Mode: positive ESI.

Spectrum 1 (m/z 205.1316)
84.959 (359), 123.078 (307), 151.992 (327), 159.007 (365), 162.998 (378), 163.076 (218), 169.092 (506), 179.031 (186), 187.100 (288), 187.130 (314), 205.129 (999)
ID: Composition C10H18N2NaO+; not identified further. This ion alone may not settle the call. Much of the strong signal is not assigned to this ion. Retention time: 3.9 min.

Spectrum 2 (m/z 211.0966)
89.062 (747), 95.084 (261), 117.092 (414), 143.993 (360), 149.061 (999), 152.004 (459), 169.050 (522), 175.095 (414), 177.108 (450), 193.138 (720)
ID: Tentative composition C11H15O4+. A better scan would help confirm this. Much of the strong signal is not assigned to this ion. Retention time: 2.8 min.

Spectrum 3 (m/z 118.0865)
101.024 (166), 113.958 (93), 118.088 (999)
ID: Tentative composition C5H12NO2+. A better scan would help confirm this. Retention time: 3.6 min.

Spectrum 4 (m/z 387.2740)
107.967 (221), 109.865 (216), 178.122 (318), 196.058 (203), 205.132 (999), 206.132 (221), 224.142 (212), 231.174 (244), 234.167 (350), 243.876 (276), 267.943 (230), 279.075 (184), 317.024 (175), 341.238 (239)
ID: Tentative composition C20H36N4NaO2+. A better scan would help confirm this. Retention time: 3.3 min.

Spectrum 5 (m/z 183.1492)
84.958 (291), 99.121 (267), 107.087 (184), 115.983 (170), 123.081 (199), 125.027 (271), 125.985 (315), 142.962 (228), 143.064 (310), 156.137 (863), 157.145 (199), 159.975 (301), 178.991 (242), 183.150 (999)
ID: Composition C10H19N2O+; not identified further. A better scan would help confirm this. Retention time: 3.7 min.

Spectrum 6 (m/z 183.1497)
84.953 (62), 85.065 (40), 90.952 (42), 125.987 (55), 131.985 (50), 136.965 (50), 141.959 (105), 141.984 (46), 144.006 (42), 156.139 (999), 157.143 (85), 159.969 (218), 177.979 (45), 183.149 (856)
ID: C10H19N2O+; most likely C10H18N2O as [M+H]+. No structure assigned. A better scan would help confirm this. Confidence 0.87. Retention time: 3.2 min.
Assigned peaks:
- 85.065 C5H9O+ (loss of C5H10N2)
- 156.139 C9H18NO+ (loss of HCN)
- 183.149 C10H19N2O+ precursor

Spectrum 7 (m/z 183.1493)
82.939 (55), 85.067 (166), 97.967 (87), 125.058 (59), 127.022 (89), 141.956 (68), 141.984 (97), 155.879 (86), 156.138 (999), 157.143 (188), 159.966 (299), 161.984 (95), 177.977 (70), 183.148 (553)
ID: C10H19N2O+; most likely C10H18N2O as [M+H]+. No structure assigned. A better scan would help confirm this. Confidence 0.84. Retention time: 3.2 min.
Assigned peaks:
- 156.138 C9H18NO+ (loss of HCN)
- 183.148 C10H19N2O+ precursor

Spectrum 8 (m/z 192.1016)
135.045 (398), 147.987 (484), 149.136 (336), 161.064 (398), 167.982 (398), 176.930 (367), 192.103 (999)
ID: Tentative composition C11H14NO2+. Much of the strong signal is not assigned to this ion. Retention time: 2.1 min.

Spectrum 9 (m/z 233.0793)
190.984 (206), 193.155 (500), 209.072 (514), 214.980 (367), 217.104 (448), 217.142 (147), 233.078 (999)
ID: Tentative composition C11H14NaO4+. This ion alone may not settle the call. Much of the strong signal is not assigned to this ion. Retention time: 2.2 min.

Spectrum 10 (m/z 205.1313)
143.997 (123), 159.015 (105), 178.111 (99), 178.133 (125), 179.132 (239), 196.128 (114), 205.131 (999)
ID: Tentative composition C10H18N2NaO+. A better scan would help confirm this. Retention time: 3.2 min.

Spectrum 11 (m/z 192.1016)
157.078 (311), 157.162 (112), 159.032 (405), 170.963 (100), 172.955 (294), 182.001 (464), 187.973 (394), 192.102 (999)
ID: Tentative composition C11H14NO2+. Much of the strong signal is not assigned to this ion. Retention time: 2.3 min.

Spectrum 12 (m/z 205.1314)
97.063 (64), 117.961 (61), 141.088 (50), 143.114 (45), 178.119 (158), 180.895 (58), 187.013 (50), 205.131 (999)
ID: Tentative composition C10H18N2NaO+. A better scan would help confirm this. Retention time: 3.3 min.

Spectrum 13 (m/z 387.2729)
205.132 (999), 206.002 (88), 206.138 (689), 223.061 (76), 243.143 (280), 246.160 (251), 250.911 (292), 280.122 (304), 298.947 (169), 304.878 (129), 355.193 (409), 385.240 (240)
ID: Tentative composition C20H36N4NaO2+. A better scan would help confirm this. Confidence 0.76. Retention time: 3.3 min.
Assigned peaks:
- 246.160 C14H20N3O+

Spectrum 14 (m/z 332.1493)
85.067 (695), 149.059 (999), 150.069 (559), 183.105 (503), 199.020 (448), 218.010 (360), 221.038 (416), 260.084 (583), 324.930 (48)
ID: Tentative composition C18H22NO5+. Retention time: 2.1 min.

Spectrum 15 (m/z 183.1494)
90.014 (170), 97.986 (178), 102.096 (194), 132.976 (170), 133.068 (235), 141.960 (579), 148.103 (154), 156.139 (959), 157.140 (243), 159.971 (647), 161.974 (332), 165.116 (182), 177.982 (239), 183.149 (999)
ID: Composition C10H19N2O+; not identified further. A better scan would help confirm this. Much of the strong signal is not assigned to this ion. Retention time: 3.7 min.

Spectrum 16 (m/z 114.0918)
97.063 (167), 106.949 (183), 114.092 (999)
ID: Composition C6H12NO+; not identified further. A better scan would help confirm this. Retention time: 3.6 min.

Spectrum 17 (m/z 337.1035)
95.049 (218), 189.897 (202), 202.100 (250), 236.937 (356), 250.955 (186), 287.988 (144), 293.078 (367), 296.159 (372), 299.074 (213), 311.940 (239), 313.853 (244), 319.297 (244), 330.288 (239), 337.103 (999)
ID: Tentative composition C18H18NaO5+. This ion alone may not settle the call. Much of the strong signal is not assigned to this ion. Retention time: 3.9 min.

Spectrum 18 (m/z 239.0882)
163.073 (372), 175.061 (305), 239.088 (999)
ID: Tentative composition C10H16NaO5+. This ion alone may not settle the call. Confidence 0.52. Retention time: 2.4 min.
Assigned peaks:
- 163.073 C8H12NaO2+ (loss of C2H4O3)
- 175.061 C7H11O5+ (loss of C3H5Na)
- 239.088 C10H16NaO5+ precursor

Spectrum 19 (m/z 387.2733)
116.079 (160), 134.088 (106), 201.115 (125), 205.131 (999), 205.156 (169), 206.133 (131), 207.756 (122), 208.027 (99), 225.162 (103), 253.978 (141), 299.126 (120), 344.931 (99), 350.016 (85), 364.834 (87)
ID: Tentative composition C20H36N4NaO2+. A better scan would help confirm this. Confidence 0.76. Retention time: 3.4 min.
Assigned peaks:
- 201.115 C13H15NO+•
- 205.131 C10H18N2NaO+
- 205.156 C12H22NaO+

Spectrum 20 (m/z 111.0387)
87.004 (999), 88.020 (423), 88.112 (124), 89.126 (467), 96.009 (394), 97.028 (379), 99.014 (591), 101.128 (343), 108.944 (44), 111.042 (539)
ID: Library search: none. No formula scored well. Retention time: 2.6 min.

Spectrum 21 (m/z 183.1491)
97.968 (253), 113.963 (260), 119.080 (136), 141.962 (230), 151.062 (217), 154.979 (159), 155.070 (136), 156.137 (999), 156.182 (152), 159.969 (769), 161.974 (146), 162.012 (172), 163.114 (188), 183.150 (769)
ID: C10H19N2O+; most likely C10H18N2O as [M+H]+. No structure assigned. Much of the strong signal is not assigned to this ion. Retention time: 3.9 min.

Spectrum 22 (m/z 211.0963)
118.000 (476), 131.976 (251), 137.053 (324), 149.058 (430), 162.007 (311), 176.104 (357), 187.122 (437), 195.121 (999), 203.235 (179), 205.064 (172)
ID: Tentative composition C11H15O4+. A better scan would help confirm this. Much of the strong signal is not assigned to this ion. Retention time: 2.5 min.

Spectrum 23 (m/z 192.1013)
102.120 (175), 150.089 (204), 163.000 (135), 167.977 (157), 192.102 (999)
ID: Tentative composition C11H14NO2+. Retention time: 2.4 min.

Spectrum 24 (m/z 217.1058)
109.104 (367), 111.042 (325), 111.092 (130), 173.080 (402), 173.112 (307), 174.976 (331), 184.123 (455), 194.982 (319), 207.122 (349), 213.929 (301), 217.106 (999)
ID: Tentative composition C9H14N4NaO+. A better scan would help confirm this. Much of the strong signal is not assigned to this ion. Retention time: 2.8 min.

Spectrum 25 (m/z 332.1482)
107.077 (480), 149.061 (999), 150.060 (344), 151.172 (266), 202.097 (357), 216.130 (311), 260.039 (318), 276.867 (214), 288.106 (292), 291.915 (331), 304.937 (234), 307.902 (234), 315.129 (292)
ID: Tentative composition C18H22NO5+. A better scan would help confirm this. Much of the strong signal is not assigned to this ion. Retention time: 3.8 min.

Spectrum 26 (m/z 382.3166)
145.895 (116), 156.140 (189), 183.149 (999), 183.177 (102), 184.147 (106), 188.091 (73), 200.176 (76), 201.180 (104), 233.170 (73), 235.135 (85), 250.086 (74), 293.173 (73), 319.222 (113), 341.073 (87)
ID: Tentative composition C20H40N5O2+. This ion alone may not settle the call. Confidence 0.87. Retention time: 3.4 min.
Assigned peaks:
- 183.149 C10H19N2O+
- 200.176 C10H22N3O+

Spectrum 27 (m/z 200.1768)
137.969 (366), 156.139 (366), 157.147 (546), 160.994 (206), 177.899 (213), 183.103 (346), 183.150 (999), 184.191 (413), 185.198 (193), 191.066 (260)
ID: Composition C10H22N3O+; not identified further. A better scan would help confirm this. Retention time: 3.4 min.

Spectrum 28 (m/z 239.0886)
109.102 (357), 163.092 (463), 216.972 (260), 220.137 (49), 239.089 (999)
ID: Composition C10H16NaO5+; not identified further. This ion alone may not settle the call. Retention time: 2.7 min.

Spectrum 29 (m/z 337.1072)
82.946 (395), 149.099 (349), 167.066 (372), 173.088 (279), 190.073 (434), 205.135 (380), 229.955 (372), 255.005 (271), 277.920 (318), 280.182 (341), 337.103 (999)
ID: Tentative composition C18H18NaO5+. This ion alone may not settle the call. Much of the strong signal is not assigned to this ion. Retention time: 3.4 min.

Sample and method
Study organism: Homo sapiens
MS platform: maXis
Preparation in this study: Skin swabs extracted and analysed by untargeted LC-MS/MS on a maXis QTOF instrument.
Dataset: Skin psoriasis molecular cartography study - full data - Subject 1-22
Keywords: Skin, Psoriasis
